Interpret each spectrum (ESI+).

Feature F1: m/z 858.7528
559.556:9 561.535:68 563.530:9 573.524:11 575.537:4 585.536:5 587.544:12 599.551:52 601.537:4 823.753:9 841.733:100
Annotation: The ion is C54H100NO6+. A better scan would help confirm this. Eluted at 26.9 min.

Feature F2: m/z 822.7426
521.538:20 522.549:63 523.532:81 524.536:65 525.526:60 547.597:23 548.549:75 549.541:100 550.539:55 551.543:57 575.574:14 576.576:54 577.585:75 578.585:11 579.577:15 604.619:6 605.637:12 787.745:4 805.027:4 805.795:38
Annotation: Best ion formula, uncertain: C51H98NO6+. The selected precursor is its M+2 isotope peak. Eluted at 27.0 min.

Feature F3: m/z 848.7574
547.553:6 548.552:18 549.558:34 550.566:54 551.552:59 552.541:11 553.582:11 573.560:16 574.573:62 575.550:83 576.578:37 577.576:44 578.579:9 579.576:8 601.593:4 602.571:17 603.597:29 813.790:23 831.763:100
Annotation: The ion is C53H100NO6+. The selected precursor is its M+2 isotope peak. Eluted at 27.2 min.

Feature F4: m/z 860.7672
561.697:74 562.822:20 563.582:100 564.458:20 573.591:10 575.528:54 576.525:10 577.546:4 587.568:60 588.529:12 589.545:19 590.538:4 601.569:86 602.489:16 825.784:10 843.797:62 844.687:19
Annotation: Best ion formula, uncertain: C54H102NO6+. Eluted at 27.3 min.

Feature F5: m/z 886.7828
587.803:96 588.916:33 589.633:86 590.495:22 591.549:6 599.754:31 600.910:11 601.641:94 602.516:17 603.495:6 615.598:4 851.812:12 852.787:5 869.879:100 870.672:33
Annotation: Best ion formula, uncertain: C56H104NO6+. Some main peaks are unassigned, so the spectrum may be mixed. Eluted at 27.3 min.

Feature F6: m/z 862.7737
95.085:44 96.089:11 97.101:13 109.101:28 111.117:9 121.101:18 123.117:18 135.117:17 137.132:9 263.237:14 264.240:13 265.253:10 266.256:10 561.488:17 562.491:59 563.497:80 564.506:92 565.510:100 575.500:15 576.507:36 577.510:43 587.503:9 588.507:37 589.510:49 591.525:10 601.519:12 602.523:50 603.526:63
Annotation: Best ion formula, uncertain: C54H102NO6+. The selected precursor is its M+2 isotope peak. Eluted at 27.3 min.

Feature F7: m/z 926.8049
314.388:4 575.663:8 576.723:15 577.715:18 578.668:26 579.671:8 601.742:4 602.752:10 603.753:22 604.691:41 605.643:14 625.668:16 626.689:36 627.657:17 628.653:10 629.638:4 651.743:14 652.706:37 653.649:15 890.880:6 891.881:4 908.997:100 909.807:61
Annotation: Best ion formula, uncertain: C59H106NO6+. The selected precursor is its M+2 isotope peak. Eluted at 27.4 min.

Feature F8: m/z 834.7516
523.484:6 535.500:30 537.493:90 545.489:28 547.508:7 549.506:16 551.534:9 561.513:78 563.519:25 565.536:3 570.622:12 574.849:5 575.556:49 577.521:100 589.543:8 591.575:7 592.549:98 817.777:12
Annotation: Best ion formula, uncertain: C52H100NO6+. Eluted at 27.4 min.

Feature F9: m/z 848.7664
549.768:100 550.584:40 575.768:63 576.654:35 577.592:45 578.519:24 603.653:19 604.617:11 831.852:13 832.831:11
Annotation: Best ion formula, uncertain: C53H102NO6+. Eluted at 27.5 min.

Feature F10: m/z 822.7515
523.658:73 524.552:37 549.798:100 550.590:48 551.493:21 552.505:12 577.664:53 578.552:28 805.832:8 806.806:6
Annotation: Best ion formula, uncertain: C51H100NO6+. Eluted at 27.5 min.

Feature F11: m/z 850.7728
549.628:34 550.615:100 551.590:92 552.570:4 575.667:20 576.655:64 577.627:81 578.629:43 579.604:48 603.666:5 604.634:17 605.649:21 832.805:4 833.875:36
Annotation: Best ion formula, uncertain: C53H102NO6+. The selected precursor is its M+2 isotope peak. Eluted at 27.5 min.

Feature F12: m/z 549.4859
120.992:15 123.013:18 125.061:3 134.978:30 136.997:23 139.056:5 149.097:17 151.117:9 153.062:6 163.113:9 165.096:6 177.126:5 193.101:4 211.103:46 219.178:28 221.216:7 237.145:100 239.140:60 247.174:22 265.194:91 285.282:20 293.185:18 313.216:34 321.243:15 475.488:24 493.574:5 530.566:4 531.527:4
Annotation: The ion is C35H65O4+. A better scan would help confirm this. Eluted at 27.5 min.

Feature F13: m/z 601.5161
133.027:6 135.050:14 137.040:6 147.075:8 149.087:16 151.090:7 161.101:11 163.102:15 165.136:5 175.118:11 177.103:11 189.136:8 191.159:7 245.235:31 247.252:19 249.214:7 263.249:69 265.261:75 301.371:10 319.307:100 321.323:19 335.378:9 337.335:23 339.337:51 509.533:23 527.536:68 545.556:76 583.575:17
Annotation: Best ion formula, uncertain: C39H69O4+. A better scan would help confirm this. Some main peaks are unassigned, so the spectrum may be mixed. Eluted at 27.6 min.

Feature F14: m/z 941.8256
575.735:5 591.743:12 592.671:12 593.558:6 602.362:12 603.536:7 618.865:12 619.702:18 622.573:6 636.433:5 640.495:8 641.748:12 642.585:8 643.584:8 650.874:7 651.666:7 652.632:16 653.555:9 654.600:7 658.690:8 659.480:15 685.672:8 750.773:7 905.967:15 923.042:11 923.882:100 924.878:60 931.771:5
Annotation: Best ion formula, uncertain: C59H109N2O6+. This ion alone may not settle the call. Eluted at 27.6 min.

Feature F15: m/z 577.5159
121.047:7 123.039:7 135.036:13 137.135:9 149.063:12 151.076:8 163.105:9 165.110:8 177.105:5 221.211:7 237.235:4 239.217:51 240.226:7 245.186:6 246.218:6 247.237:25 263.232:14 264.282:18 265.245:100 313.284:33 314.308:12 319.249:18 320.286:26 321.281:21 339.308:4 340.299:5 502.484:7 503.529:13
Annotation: The ion is C37H69O4+. A better scan would help confirm this. Eluted at 27.7 min.

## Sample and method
Source: Homo sapiens
MS platform: LTQ Velos ETD
This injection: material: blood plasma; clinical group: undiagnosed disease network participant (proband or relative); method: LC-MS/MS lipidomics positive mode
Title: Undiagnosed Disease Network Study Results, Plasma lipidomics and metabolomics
